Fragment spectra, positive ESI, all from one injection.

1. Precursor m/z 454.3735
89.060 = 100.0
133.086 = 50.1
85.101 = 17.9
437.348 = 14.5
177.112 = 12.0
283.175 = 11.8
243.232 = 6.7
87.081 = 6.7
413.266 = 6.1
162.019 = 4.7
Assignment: [M+NH4]+ of C23H48O7; a weak lead is CCCCCCCCCCCOCCOCCOCCOCCOCCOCCO or something close to it. Class: Organooxygen compounds. RT = 639 s.
Possible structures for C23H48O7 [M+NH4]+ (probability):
  65% CCCCCCCCCCCOCCOCCOCCOCCOCCOCCO
  35% other
Peak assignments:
  437.348: C23H49O7+ loss of NH3
  283.175: C12H27O7+ loss of C11H25N
  243.232: C15H31O2+
  177.112: C8H17O4+
  133.086: C6H13O3+
  89.060: C4H9O2+
  87.081: C5H11O+
  85.101: C6H13+

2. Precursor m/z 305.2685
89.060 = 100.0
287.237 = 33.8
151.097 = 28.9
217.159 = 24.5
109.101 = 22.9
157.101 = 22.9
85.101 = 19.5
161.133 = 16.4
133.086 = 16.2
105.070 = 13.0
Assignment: [M+H]+ of C17H36O4; a weak lead is 2-[2-(2-undecoxyethoxy)ethoxy]ethanol, CCCCCCCCCCCOCCOCCOCCO or something close to it. Class: Organooxygen compounds. RT = 641 s.
Possible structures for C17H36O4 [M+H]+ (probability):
  57% 2-[2-(2-undecoxyethoxy)ethoxy]ethanol, CCCCCCCCCCCOCCOCCOCCO
  4% 2-[2-[2-(8-methyldecoxy)ethoxy]ethoxy]ethanol, CCC(C)CCCCCCCOCCOCCOCCO
  39% other
Peak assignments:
  161.133: C12H17+ loss of C5H20O4
  151.097: C6H15O4+ loss of C11H22
  109.101: C8H13+ loss of C9H24O4
  105.070: C8H9+
  85.101: C6H13+

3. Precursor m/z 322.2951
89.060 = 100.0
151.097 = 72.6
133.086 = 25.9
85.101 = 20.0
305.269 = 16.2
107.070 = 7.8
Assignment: [M+NH4]+ of C17H36O4; a weak lead is 2-[2-(2-undecoxyethoxy)ethoxy]ethanol, CCCCCCCCCCCOCCOCCOCCO or something close to it. Class: Organooxygen compounds. RT = 641 s.
Possible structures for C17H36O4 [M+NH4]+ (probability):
  69% 2-[2-(2-undecoxyethoxy)ethoxy]ethanol, CCCCCCCCCCCOCCOCCOCCO
  7% 2-[2-[2-(9-methyldecoxy)ethoxy]ethoxy]ethanol, CC(C)CCCCCCCCOCCOCCOCCO
  24% other
Peak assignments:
  305.269: C17H37O4+ loss of NH3
  151.097: C6H15O4+ loss of C11H25N
  107.070: C4H11O3+
  85.101: C6H13+

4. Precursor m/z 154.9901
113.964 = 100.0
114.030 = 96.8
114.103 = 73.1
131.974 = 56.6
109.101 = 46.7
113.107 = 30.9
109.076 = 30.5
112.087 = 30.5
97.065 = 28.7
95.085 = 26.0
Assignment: Unassigned. RT = 645 s

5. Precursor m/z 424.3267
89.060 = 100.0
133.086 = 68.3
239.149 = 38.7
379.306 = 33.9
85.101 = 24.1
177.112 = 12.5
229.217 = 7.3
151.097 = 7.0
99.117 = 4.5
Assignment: Tentative composition C21H46NO7+. RT = 645 s.
Possible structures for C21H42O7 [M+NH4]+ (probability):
  13% CCCCCCCCCCOCCOCCOCCOCCOCCOC=O (in silico)
  87% other
Peak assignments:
  379.306: C20H43O6+ loss of CH3NO
  239.149: C10H23O6+ loss of C11H23NO
  229.217: C14H29O2+ loss of C7H17NO5
  177.112: C8H17O4+
  151.097: C6H15O4+
  133.086: C6H13O3+
  99.117: C7H15+
  89.060: C4H9O2+
  85.101: C6H13+

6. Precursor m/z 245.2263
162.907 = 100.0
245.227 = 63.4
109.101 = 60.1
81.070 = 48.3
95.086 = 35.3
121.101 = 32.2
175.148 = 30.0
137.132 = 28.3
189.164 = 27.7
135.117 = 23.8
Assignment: Ion formula C18H29+; adduct and structure open. RT = 646 s.
Peak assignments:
  245.227: C18H29+ precursor
  189.164: C14H21+ loss of C4H8
  175.148: C13H19+ loss of C5H10
  137.132: C10H17+ loss of C8H12
  135.117: C10H15+ loss of C8H14
  121.101: C9H13+ loss of C9H16
  109.101: C8H13+ loss of C10H16
  95.086: C7H11+ loss of C11H18
  81.070: C6H9+ loss of C12H20

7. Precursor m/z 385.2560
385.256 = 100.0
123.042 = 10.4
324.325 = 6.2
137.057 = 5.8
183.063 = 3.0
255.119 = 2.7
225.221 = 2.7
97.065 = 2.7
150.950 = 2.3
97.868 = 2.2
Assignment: Tentative composition C19H38NaO6+. RT = 648 s.
Possible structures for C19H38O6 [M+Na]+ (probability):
  46% 2-(hydroxymethyl)-6-tridecoxyoxane-3,4,5-triol, CCCCCCCCCCCCCOC1OC(CO)C(O)C(O)C1O
  3% 2-dodecoxy-6-(hydroxymethyl)-5-methoxyoxane-3,4-diol, CCCCCCCCCCCCOC1OC(CO)C(OC)C(O)C1O
  51% other
Peak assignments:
  385.256: C19H38NaO6+ precursor
  255.119: C11H20NaO5+ loss of C8H18O
  225.221: C15H29O+ loss of C4H9NaO5
  183.063: C7H12NaO4+
  137.057: C6H10NaO2+
  123.042: C5H8NaO2+
  97.065: C6H9O+

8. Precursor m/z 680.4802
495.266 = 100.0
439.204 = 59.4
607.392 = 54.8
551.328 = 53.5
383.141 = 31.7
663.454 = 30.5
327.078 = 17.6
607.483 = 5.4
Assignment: [M+NH4]+ of C42H63O4P, probably Tris(2,4-di-tert-butylphenyl)phosphate, CC(C)(C)c1ccc(OP(=O)(Oc2ccc(C(C)(C)C)cc2C(C)(C)C)Oc2ccc(C(C)(C)C)cc2C(C)(C)C)c(C(C)(C)C)c1. Class: Organic phosphoric acids and derivatives. RT = 650 s.
Possible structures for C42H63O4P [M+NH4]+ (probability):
  84% Tris(2,4-di-tert-butylphenyl)phosphate, CC(C)(C)c1ccc(OP(=O)(Oc2ccc(C(C)(C)C)cc2C(C)(C)C)Oc2ccc(C(C)(C)C)cc2C(C)(C)C)c(C(C)(C)C)c1
  16% other
Peak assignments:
  663.454: C42H64O4P+ loss of NH3
  607.392: C38H56O4P+ loss of C4H11N
  551.328: C34H48O4P+ loss of C8H19N
  495.266: C30H40O4P+ loss of C12H27N
  439.204: C26H32O4P+
  383.141: C22H24O4P+
  327.078: C18H16O4P+

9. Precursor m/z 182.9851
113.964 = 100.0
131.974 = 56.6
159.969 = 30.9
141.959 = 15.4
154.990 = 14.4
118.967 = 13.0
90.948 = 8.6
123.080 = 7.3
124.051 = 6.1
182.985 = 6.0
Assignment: Reads as inorganic or metal-containing ion. A better scan would help confirm this. RT = 652 s

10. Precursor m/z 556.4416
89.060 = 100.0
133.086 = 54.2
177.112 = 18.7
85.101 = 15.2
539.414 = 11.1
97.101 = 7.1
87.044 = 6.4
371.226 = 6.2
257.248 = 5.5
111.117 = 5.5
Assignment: [M+NH4]+ of C28H58O9; a weak lead is Octaethylene glycol monododecyl ether, CCCCCCCCCCCCOCCOCCOCCOCCOCCOCCOCCOCCO or something close to it. Class: Organooxygen compounds. RT = 652 s.
Possible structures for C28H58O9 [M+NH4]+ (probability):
  58% Octaethylene glycol monododecyl ether, CCCCCCCCCCCCOCCOCCOCCOCCOCCOCCOCCOCCO
  42% other
Peak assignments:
  539.414: C28H59O9+ loss of NH3
  257.248: C16H33O2+
  177.112: C8H17O4+
  133.086: C6H13O3+
  111.117: C8H15+
  97.101: C7H13+
  89.060: C4H9O2+
  87.044: C4H7O2+
  85.101: C6H13+

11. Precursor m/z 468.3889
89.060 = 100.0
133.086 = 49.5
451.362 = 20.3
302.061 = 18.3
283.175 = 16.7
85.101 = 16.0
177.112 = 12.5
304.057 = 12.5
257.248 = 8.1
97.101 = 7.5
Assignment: [M+NH4]+ of C24H50O7; a weak lead is Hexaethylene glycol monododecyl ether, CCCCCCCCCCCCOCCOCCOCCOCCOCCOCCO or something close to it. Class: Organooxygen compounds. RT = 655 s.
Possible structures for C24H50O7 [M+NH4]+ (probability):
  51% Hexaethylene glycol monododecyl ether, CCCCCCCCCCCCOCCOCCOCCOCCOCCOCCO
  49% other
Peak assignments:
  451.362: C24H51O7+ loss of NH3
  283.175: C12H27O7+ loss of C12H27N
  257.248: C16H33O2+
  97.101: C7H13+
  85.101: C6H13+

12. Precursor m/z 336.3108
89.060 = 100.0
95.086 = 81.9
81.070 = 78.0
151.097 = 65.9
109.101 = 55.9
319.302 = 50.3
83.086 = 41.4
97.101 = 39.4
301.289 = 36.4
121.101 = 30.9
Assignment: Likely Triethylene Glycol Monododecyl Ether, CCCCCCCCCCCCOCCOCCOCCO or a close isomer (C18H38O4, [M+NH4]+). RT = 657 s.
Possible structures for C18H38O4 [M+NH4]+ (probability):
  77% Triethylene Glycol Monododecyl Ether, CCCCCCCCCCCCOCCOCCOCCO
  3% 2-[2-[2-(3-methylundecoxy)ethoxy]ethoxy]ethanol, CCCCCCCCC(C)CCOCCOCCOCCO
  20% other
Peak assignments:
  151.097: C6H15O4+ loss of C12H27N
  121.101: C9H13+
  109.101: C8H13+
  97.101: C7H13+
  95.086: C7H11+
  83.086: C6H11+
  81.070: C6H9+

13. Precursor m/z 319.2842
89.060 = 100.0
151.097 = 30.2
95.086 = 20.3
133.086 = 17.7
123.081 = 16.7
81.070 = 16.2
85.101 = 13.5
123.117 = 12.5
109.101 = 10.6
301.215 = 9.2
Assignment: Likely Triethylene Glycol Monododecyl Ether, CCCCCCCCCCCCOCCOCCOCCO or a close isomer (C18H38O4, [M+H]+). Class: Organooxygen compounds. RT = 657 s.
Possible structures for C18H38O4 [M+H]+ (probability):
  77% Triethylene Glycol Monododecyl Ether, CCCCCCCCCCCCOCCOCCOCCO
  23% other
Peak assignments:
  151.097: C6H15O4+ loss of C12H24
  123.117: C9H15+ loss of C9H24O4
  123.081: C8H11O+ loss of C10H28O3
  109.101: C8H13+
  95.086: C7H11+
  85.101: C6H13+
  81.070: C6H9+

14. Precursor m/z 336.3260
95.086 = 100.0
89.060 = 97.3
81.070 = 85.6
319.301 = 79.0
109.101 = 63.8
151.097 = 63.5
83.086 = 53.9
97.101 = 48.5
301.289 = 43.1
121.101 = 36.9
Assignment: Tentative composition C22H42NO+. RT = 658 s.
Peak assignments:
  301.289: C22H37+ loss of H2O + NH3
  121.101: C9H13+
  109.101: C8H13+
  97.101: C7H13+
  95.086: C7H11+
  83.086: C6H11+
  81.070: C6H9+

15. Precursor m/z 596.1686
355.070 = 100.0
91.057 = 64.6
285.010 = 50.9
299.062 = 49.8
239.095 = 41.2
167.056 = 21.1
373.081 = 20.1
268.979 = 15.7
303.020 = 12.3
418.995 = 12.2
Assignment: Reads as siloxane background ion. RT = 658 s

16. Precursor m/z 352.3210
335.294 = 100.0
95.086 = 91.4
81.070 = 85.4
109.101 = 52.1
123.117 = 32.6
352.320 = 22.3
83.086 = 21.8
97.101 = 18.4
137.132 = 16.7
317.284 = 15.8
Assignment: A weak lead: FA 22:3, C22H38O2, [M+NH4]+. RT = 662 s.
Peak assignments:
  352.320: C22H42NO2+ precursor
  335.294: C22H39O2+ loss of NH3
  317.284: C22H37O+ loss of H2O + NH3
  137.132: C10H17+
  123.117: C9H15+
  109.101: C8H13+
  97.101: C7H13+
  95.086: C7H11+
  83.086: C6H11+
  81.070: C6H9+

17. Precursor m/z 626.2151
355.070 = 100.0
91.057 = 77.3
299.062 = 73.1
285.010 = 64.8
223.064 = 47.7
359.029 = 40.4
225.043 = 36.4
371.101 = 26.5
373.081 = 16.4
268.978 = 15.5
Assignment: Reads as siloxane background ion. RT = 663 s

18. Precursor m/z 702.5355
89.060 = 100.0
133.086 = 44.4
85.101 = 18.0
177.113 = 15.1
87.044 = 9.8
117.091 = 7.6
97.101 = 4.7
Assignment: Ion C35H76NO12+, likely [M+NH4]+ of C35H72O12; structure open. RT = 664 s.
Possible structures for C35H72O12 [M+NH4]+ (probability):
  47% CCCCCCCCCCCCCOCCOCCOCCOCCOCCOCCOCCOCCOCCOCCOCCO
  4% CC(C)CCCCCCCCCCOCCOCCOCCOCCOCCOCCOCCOCCOCCOCCOCCO
  49% other
Peak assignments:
  177.113: C8H17O4+
  133.086: C6H13O3+
  117.091: C6H13O2+
  97.101: C7H13+
  89.060: C4H9O2+
  87.044: C4H7O2+
  85.101: C6H13+

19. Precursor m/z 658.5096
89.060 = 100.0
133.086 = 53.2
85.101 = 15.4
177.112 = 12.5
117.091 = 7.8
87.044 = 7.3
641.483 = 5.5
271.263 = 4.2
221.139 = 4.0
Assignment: [M+NH4]+ of C33H68O11; a weak lead is C13-Alcohol-10-ethoxylate, CCCCCCCCCCCCCOCCOCCOCCOCCOCCOCCOCCOCCOCCOCCO or something close to it. Class: Organooxygen compounds. RT = 664 s.
Possible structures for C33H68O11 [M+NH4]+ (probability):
  41% C13-Alcohol-10-ethoxylate, CCCCCCCCCCCCCOCCOCCOCCOCCOCCOCCOCCOCCOCCOCCO
  5% CC(C)CCCCCCCCCCOCCOCCOCCOCCOCCOCCOCCOCCOCCOCCO
  54% other
Peak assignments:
  641.483: C33H69O11+ loss of NH3
  271.263: C17H35O2+
  221.139: C10H21O5+
  177.112: C8H17O4+
  133.086: C6H13O3+
  117.091: C6H13O2+
  89.060: C4H9O2+
  87.044: C4H7O2+
  85.101: C6H13+

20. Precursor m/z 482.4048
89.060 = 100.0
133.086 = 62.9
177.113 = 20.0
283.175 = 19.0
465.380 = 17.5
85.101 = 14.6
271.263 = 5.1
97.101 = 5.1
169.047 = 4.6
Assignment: Ion C25H56NO7+, likely [M+NH4]+ of C25H52O7; structure open. Class: Organooxygen compounds. RT = 668 s.
Possible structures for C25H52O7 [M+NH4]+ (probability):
  27% CCCCCCCCCCCCCOCCOCCOCCOCCOCCOCCO
  8% CCCCCCCCCCCC(C)OCCOCCOCCOCCOCCOCCO (in silico)
  65% other
Peak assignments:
  465.380: C25H53O7+ loss of NH3
  283.175: C12H27O7+ loss of C13H29N
  97.101: C7H13+
  85.101: C6H13+

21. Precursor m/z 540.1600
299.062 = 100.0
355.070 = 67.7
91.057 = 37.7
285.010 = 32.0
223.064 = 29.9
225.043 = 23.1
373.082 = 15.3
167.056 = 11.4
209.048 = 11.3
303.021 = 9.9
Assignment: Reads as siloxane background ion. RT = 669 s

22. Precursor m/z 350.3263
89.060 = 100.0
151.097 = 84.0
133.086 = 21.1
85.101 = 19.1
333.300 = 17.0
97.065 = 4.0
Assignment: [M+NH4]+ of C19H40O4; a weak lead is 2-[2-(2-tridecoxyethoxy)ethoxy]ethanol, CCCCCCCCCCCCCOCCOCCOCCO or something close to it. Class: Organooxygen compounds. RT = 670 s.
Possible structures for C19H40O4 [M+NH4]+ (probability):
  57% 2-[2-(2-tridecoxyethoxy)ethoxy]ethanol, CCCCCCCCCCCCCOCCOCCOCCO
  43% other
Peak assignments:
  333.300: C19H41O4+ loss of NH3
  151.097: C6H15O4+ loss of C13H29N
  97.065: C6H9O+
  85.101: C6H13+

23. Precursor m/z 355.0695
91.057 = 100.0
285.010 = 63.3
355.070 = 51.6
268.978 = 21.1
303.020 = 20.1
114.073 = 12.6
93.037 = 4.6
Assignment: Reads as siloxane background ion. RT = 671 s

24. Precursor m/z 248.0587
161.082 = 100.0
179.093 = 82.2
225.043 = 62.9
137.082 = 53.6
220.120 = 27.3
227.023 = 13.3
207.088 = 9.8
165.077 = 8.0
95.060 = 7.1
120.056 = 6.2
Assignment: Fragments with one fitting formula: 161.082 C8H9N4+, 120.056 C6H6N3+, 95.060 C5H7N2+. RT = 672 s

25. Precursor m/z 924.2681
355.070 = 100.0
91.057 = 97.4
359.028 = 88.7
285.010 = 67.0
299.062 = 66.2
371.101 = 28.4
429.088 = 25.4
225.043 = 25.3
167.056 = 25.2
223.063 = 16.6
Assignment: Reads as siloxane background ion. RT = 673 s

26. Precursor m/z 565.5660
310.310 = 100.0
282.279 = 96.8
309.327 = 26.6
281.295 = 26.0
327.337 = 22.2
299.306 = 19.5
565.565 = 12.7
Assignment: Likely N-[2-(hexadecanoylamino)ethyl]octadecanamide, CCCCCCCCCCCCCCCCCC(=O)NCCNC(=O)CCCCCCCCCCCCCCC or a close isomer (C36H72N2O2, [M+H]+). Class: Fatty Acyls. RT = 675 s.
Possible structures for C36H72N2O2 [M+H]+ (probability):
  73% N-[2-(hexadecanoylamino)ethyl]octadecanamide, CCCCCCCCCCCCCCCCCC(=O)NCCNC(=O)CCCCCCCCCCCCCCC
  27% other
Peak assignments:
  565.565: C36H73N2O2+ precursor
  327.337: C20H43N2O+
  310.310: C20H40NO+
  309.327: C20H41N2+
  299.306: C18H39N2O+
  282.279: C18H36NO+
  281.295: C18H37N2+

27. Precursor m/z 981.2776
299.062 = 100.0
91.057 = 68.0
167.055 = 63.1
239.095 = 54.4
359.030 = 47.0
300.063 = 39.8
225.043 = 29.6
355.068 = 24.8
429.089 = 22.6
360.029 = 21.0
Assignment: Reads as siloxane background ion. RT = 677 s

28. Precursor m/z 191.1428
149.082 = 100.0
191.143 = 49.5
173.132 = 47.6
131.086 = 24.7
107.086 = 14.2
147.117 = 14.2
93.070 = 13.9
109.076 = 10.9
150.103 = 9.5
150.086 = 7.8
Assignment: Ion formula C13H19O+; adduct and structure open. RT = 682 s.
Peak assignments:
  191.143: C13H19O+ precursor
  173.132: C13H17+ loss of H2O
  147.117: C11H15+ loss of C2H4O
  131.086: C10H11+ loss of C3H8O
  107.086: C8H11+ loss of C5H8O
  93.070: C7H9+ loss of C6H10O

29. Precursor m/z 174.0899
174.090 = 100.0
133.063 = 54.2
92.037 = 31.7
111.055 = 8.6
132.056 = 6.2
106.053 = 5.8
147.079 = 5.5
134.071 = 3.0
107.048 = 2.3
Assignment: Losses from the precursor: HCN to 147.079. Fragments with one fitting formula: 134.071 C7H8N3+, 132.056 C7H6N3+. RT = 684 s

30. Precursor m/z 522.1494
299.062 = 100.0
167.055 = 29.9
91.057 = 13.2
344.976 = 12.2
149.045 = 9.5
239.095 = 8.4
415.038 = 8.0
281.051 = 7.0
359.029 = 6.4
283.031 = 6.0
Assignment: Reads as siloxane background ion. RT = 685 s

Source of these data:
Source given for the study: environmental samples
Acquired on: Q Exactive
Preparation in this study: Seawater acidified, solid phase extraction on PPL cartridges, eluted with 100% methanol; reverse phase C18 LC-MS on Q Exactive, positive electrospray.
Extract: solid phase extraction (PPL), methanol
Material: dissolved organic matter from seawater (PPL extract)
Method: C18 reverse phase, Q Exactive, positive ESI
Setting: oxycline
Title: Lab ETNP 2017 and 2018
